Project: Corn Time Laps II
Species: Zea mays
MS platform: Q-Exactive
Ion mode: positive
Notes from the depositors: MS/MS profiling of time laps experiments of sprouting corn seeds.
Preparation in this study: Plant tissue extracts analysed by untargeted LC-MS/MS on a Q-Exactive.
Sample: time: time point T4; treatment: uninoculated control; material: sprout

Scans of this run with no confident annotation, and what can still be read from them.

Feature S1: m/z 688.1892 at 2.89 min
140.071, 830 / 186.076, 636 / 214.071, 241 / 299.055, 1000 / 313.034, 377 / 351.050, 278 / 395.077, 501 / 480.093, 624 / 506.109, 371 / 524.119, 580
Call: Small ions: 140.071 C7H10NO2+. Formula candidates: C32H34NO16+ (score 0.42, explains 100%). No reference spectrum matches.

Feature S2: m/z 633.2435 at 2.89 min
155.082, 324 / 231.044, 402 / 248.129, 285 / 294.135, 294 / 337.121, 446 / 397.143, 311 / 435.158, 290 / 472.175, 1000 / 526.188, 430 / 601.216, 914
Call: Losses from the precursor: CH4O to 601.216. Small ions: 155.082 C7H11N2O2+. Formula candidates: C26H41N4O12S+ (score 0.13, explains 100%). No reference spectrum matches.

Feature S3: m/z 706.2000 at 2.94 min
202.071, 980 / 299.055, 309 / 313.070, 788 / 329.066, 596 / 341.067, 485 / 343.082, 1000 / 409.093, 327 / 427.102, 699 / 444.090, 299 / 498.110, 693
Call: No formula scored well. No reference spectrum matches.

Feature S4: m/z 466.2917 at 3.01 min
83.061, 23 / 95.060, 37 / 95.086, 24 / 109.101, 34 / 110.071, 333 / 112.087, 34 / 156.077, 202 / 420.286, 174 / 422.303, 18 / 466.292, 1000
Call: Ion formula probably C24H40N3O6+. Confidence 0.64.
Fragment ions: 466.292 C24H40N3O6+ precursor | 422.303 C23H40N3O4+ loss of CO2 | 420.286 C23H38N3O4+ loss of CH2O2 | 156.077 C6H10N3O2+ | 112.087 C5H10N3+ | 110.071 C5H8N3+ | 109.101 C8H13+ | 95.086 C7H11+ | 95.060 C5H7N2+ | 83.061 C4H7N2+

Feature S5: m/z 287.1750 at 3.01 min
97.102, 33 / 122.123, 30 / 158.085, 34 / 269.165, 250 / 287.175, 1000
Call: Ion C17H23N2O2+, likely [M+H]+ of C17H22N2O2; structure open. Confidence 0.82.
Fragment ions: 287.175 C17H23N2O2+ precursor | 269.165 C17H21N2O+ loss of H2O | 158.085 C10H10N2+• | 97.102 C7H13+ loss of C10H10N2O2

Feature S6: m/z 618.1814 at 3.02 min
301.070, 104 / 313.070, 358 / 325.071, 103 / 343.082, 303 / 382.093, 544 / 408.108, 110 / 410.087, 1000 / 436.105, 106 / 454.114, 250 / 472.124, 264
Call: Ion C29H32NO14+, likely [M+H]+ of C29H31NO14; structure open. Confidence 0.84.
Fragment ions: 472.124 C23H22NO10+ loss of C6H10O4 | 454.114 C23H20NO9+ loss of C6H12O5 | 436.105 C23H18NO8+ loss of C6H14O6 | 410.087 C21H16NO8+ | 408.108 C22H18NO7+ | 382.093 C20H16NO7+ | 343.082 C18H15O7+ | 325.071 C18H13O6+ | 313.070 C17H13O6+ | 301.070 C16H13O6+

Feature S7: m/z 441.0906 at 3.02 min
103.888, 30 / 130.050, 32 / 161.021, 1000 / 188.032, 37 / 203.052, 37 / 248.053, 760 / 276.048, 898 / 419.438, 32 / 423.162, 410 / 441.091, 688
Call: Formula candidates: C14H22N2O12P+ (score 0.21, explains 72%); C19H18N2NaO9+ (score 0.11, explains 72%). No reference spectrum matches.

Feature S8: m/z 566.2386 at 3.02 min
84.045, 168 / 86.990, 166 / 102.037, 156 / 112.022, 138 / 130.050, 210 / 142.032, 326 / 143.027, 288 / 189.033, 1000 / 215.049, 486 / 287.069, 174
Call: Ion formula probably C23H40N3O11S+. Confidence 0.56.
Fragment ions: 143.027 C5H7N2OS+ | 142.032 C6H8NOS+ | 130.050 C5H8NO3+ | 112.022 C5H6NS+ | 102.037 C4H8NS+ | 86.990 C3H3OS+ | 84.045 C4H6NO+
